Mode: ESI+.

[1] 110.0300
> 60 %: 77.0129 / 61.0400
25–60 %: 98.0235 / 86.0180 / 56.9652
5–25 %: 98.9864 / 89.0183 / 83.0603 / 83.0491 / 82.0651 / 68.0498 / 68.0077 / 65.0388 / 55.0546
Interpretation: No confident match or formula. RT = 45 s

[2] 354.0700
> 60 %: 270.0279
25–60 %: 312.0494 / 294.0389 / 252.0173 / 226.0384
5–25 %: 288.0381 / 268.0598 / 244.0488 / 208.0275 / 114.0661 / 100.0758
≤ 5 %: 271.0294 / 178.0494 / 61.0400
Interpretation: By mass alone: 114.0661 C4H8N3O+, 100.0758 C5H10NO+. RT = 46 s

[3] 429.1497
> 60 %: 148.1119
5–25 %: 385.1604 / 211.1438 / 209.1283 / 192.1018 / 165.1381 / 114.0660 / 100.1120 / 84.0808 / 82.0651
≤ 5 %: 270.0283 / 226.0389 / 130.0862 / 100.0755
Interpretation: By mass alone: 165.1381 C10H17N2+, 148.1119 C10H14N+, 114.0660 C4H8N3O+, 100.1120 C6H14N+, 84.0808 C5H10N+, 82.0651 C5H8N+. Often a marker: 84.0808 (lysine or pipecolate immonium); isomers are possible. RT = 46 s

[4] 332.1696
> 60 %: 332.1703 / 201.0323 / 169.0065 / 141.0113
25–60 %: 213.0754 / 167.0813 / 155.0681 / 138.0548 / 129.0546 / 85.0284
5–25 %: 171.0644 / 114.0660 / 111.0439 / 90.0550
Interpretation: Ion formula C15H26NO7+; adduct and structure open. This scan alone may not settle the call. Some main peaks are unassigned, so the spectrum may be mixed. RT = 46 s

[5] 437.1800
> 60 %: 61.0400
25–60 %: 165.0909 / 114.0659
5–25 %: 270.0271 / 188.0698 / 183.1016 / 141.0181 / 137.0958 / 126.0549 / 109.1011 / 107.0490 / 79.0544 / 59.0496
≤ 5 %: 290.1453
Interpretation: By mass alone: 126.0549 C6H8NO2+, 114.0659 C4H8N3O+, 109.1011 C8H13+, 107.0490 C7H7O+, 79.0544 C6H7+, 59.0496 C3H7O+. RT = 46 s

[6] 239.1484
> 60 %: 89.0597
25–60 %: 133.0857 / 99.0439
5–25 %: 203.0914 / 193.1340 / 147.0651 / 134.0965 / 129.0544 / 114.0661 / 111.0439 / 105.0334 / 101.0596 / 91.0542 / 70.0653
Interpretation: By mass alone: 134.0965 C9H12N+, 114.0661 C4H8N3O+, 91.0542 C7H7+, 89.0597 C4H9O2+, 70.0653 C4H8N+. Often a marker: 89.0597 (polyethylene glycol unit); isomers are possible. RT = 46 s

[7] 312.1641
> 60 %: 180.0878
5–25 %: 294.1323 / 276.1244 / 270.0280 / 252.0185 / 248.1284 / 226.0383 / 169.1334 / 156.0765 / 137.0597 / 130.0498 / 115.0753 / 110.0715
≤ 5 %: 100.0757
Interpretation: Tentative composition C12H26NO8+. The call may need more than this one scan. RT = 47 s

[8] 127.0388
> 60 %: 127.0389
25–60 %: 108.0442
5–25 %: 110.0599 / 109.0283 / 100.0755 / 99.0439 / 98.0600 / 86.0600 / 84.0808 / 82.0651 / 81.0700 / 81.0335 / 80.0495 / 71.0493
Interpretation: Mass differences fit H2O to 109.0283, CO to 99.0439, CH2O2 to 81.0335. By mass alone: 99.0439 C5H7O2+, 81.0335 C5H5O+, 71.0493 C4H7O+. RT = 48 s

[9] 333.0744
> 60 %: 169.0065 [C6H5N2O2S+] / 141.0115 [C5H5N2OS+]
25–60 %: 201.0326 [C7H9N2O3S+]
5–25 %: 221.0921 [C11H13N2O3+] / 167.0813 [C8H11N2O2+] / 90.0549 [C3H8NO2+] / 85.0283 [C4H5O2+]
≤ 5 %: 175.0864 [C10H11N2O+] / 168.0851 / 114.0661 / 100.0392 / 86.0964 [C5H12N+] / 84.0442 / 56.0500
Interpretation: [M+H]+ of C12H16N2O7S; a weak lead is COC(=O)Cc1cn(C2OC(CO)C(O)C2O)c(=S)[nH]c1=O or something close to it. Class: Pyrimidine nucleosides. RT = 48 s.
Chance of each structure: 38% COC(=O)Cc1cn(C2OC(CO)C(O)C2O)c(=S)[nH]c1=O as [M+H]+ | 7% COC(=O)Cc1cn(C2OC(CO)C(O)C2O)c(=O)[nH]c1=S as [M+H]+ | 4% COC(=O)CSc1[nH]c(=O)cc[n+]1C1OC(CO)C(O)C1O as [M+H]+ | 51% not listed

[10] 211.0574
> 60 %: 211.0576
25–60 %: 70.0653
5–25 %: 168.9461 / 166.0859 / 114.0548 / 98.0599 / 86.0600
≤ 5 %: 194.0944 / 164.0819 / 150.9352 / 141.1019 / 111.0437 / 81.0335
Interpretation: No confident match or formula. RT = 49 s

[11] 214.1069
> 60 %: 72.0810
25–60 %: 170.1175 [C9H16NO2+ loss of CO2] / 155.0700 [C8H11O3+ loss of C2H5NO] / 95.0854 [C7H11+] / 81.0335 [C5H5O+] / 70.0654
5–25 %: 198.1122 / 152.1066 [C9H14NO+ loss of CH2O3] / 151.0749 [C9H11O2+ loss of CH5NO2] / 137.0596 [C8H9O2+ loss of C2H7NO2] / 135.0805 [C9H11O+ loss of CH5NO3] / 121.0647 [C8H9O+ loss of C2H7NO3] / 99.0801 [C6H11O+] / 61.0401
Interpretation: Tentative composition C10H16NO4+. RT = 49 s

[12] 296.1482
> 60 %: 85.0284 [C4H5O2+]
25–60 %: 296.1480 [C15H22NO5+ (precursor)]
5–25 %: 237.0755 [C12H13O5+ loss of C3H9N] / 169.1334 / 107.0490 [C7H7O+] / 100.0755 [C5H10NO+] / 61.0400 / 60.0812 [C3H10N+]
≤ 5 %: 144.1018
Interpretation: Likely formula C15H21NO5 ([M+H]+, ion C15H22NO5+). RT = 49 s.
Chance of each structure for C15H21NO5 [M+H]+: 26% 4-hydroxyphenylacetoylcarnitine, C[N+](C)(C)CC(CC(=O)[O-])OC(=O)Cc1ccc(O)cc1 | 74% not listed

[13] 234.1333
> 60 %: 155.0701 [C8H11O3+ loss of C2H9NO2] / 122.0269
25–60 %: 188.0731 / 164.0376 / 137.0594 [C8H9O2+ loss of C2H11NO3] / 61.0400
5–25 %: 192.0295 / 157.0856 [C8H13O3+ loss of C2H7NO2] / 153.0905 [C9H13O2+ loss of CH7NO3] / 135.0800 [C9H11O+ loss of CH9NO4] / 103.0210 / 93.0699 [C7H9+] / 85.0283 [C4H5O2+] / 84.0809
Interpretation: Likely formula C10H16O5 ([M+NH4]+, ion C10H20NO5+). This scan alone may not settle the call. RT = 50 s

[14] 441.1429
> 60 %: 441.1434 [C18H25N4O7S+ (precursor)] / 204.0437 / 188.0705 [C11H10NO2+]
25–60 %: 124.0868 [C6H10N3+] / 108.0443 [C6H6NO+] / 94.0650 [C6H8N+]
5–25 %: 279.0913 [C12H15N4O2S+] / 254.1012 [C12H16NO5+] / 205.0965 [C11H13N2O2+] / 189.0740 / 156.0110 [C6H6NO2S+] / 146.0599 [C9H8NO+] / 114.0660 [C4H8N3O+] / 85.0283 [C4H5O2+]
Interpretation: Tentatively Cc1cc(C)nc(NS(=O)(=O)c2ccc(NC3OC(CO)C(O)C(O)C3O)cc2)n1 (C18H24N4O7S, [M+H]+). Class: Benzene and substituted derivatives. This scan alone may not settle the call. RT = 51 s.
Chance of each structure for C18H24N4O7S [M+H]+: 66% Cc1cc(C)nc(NS(=O)(=O)c2ccc(NC3OC(CO)C(O)C(O)C3O)cc2)n1 | 34% not listed

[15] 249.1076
> 60 %: 129.0545 [C6H9O3+] / 61.0400
25–60 %: 171.0650 [C8H11O4+ loss of CH6N2O2]
5–25 %: 189.0755 [C8H13O5+ loss of CH4N2O] / 135.0439 [C8H7O2+] / 111.0439 [C6H7O2+] / 107.0491 [C7H7O+]
≤ 5 %: 155.0701 / 153.0544 [C8H9O3+ loss of CH8N2O3] / 130.0495
Interpretation: Likely formula C9H16N2O6 ([M+H]+, ion C9H17N2O6+). RT = 52 s

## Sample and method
Species: Homo sapiens
Acquired on: Q Exactive
Preparation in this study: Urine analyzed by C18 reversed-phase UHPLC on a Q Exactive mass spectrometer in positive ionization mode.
Sample: material: urine; clinical group: type 1 diabetes; method: C18 RP-UHPLC positive mode, Q Exactive
Study: SEED Grants - - Urine
MassIVE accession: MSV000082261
